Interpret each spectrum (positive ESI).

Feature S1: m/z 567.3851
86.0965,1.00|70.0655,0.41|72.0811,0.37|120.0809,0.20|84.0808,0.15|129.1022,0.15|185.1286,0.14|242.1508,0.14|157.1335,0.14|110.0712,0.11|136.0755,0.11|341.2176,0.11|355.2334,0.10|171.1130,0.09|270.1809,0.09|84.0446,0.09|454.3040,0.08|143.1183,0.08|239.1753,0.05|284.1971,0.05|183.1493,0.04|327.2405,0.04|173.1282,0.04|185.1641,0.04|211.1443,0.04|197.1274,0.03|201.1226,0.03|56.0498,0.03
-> Tentative composition C28H51N6O6+. Another ion of the same compound would help confirm this. Estimated probability 0.81. Retention time: 224 s.
Peak formulas, by exact mass: 70.0655 = C4H8N+; 72.0811 = C4H10N+; 84.0446 = C4H6NO+; 84.0808 = C5H10N+; 86.0965 = C5H12N+; 110.0712 = C5H8N3+; 120.0809 = C8H10N+; 136.0755 = C8H10NO+; 143.1183 = C7H15N2O+; 157.1335 = C8H17N2O+; 171.1130 = C8H15N2O2+; 173.1282 = C8H17N2O2+; 183.1493 = C10H19N2O+; 185.1286 = C9H17N2O2+; 185.1641 = C10H21N2O+; 239.1753 = C13H23N2O2+; 242.1508 = C11H20N3O3+; 270.1809 = C13H24N3O3+; 284.1971 = C14H26N3O3+; 341.2176 = C16H29N4O4+; 355.2334 = C17H31N4O4+

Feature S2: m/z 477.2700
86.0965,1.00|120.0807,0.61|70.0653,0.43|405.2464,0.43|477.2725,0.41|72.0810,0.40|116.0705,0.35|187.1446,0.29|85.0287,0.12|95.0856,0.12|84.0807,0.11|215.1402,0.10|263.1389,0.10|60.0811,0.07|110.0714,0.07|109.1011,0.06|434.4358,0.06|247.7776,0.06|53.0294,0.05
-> Ion C24H37N4O6+, likely [M+H]+ of C24H36N4O6; structure open. Likely class: Polypeptides. A better scan would help confirm this. Estimated probability 0.86. Retention time: 225 s.
Peak formulas, by exact mass: 60.0811 = C3H10N+; 70.0653 = C4H8N+; 72.0810 = C4H10N+; 84.0807 = C5H10N+; 85.0287 = C4H5O2+; 86.0965 = C5H12N+; 95.0856 = C7H11+; 109.1011 = C8H13+; 110.0714 = C5H8N3+; 116.0705 = C5H10NO2+; 120.0807 = C8H10N+; 187.1446 = C9H19N2O2+; 215.1402 = C10H19N2O3+; 263.1389 = C14H19N2O3+; 477.2725 = precursor
Structure candidates for C24H36N4O6 [M+H]+, most likely first: CCC(C)C(NC(=O)C(N)C(C)O)C(=O)NC(Cc1ccccc1)C(=O)N1CCCC1C(=O)O (in silico) 0.15; other 0.85

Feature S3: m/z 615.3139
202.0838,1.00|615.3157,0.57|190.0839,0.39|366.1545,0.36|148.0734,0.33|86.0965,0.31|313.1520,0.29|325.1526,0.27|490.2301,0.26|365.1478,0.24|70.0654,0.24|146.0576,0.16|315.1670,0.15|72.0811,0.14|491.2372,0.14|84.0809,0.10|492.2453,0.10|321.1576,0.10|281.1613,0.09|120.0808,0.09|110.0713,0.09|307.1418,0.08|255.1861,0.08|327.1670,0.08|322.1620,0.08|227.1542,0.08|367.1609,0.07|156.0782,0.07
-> Tentatively Urobilinogen, CCC1=C(C)C(Cc2[nH]c(Cc3[nH]c(CC4NC(=O)C(C)=C4CC)c(C)c3CCC(=O)O)c(CCC(=O)O)c2C)NC1=O (C33H44N4O6, [M+Na]+). Estimated probability 0.63. Retention time: 225 s.
Peak formulas, by exact mass: 70.0654 = C4H8N+; 72.0811 = C4H10N+; 84.0809 = C5H10N+; 86.0965 = C5H12N+; 110.0713 = C5H8N3+; 120.0808 = C8H10N+; 146.0576 = C7H9NNaO+; 148.0734 = C7H11NNaO+; 156.0782 = C9H11NNa+; 190.0839 = C9H13NNaO2+; 202.0838 = C10H13NNaO2+; 227.1542 = C15H19N2+; 255.1861 = C17H23N2+; 322.1620 = C15H25NNaO5+; 325.1526 = C17H22N2NaO3+; 490.2301 = C26H33N3NaO5+ (loss of C7H11NO); 491.2372 = C26H34N3NaO5+•; 492.2453 = C26H35N3NaO5+ (loss of C7H9NO); 615.3157 = precursor
Structure candidates for C33H44N4O6 [M+Na]+, most likely first: Urobilinogen, CCC1=C(C)C(Cc2[nH]c(Cc3[nH]c(CC4NC(=O)C(C)=C4CC)c(C)c3CCC(=O)O)c(CCC(=O)O)c2C)NC1=O 0.63; CCC1=C(C)C(Cc2[nH]c(Cc3[nH]c(CC4NC(=O)C(CC)=C4C)c(C)c3CCC(=O)O)c(CCC(=O)O)c2C)NC1=O 0.04; other 0.33

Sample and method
Organism: Mus musculus
Mass spectrometer: Q Exactive
This injection: material: caecum; extract: methanol-water (1:1); method: reverse phase C18, positive ESI, Q Exactive
Project: ABX 3D Mouse Plates 1-16
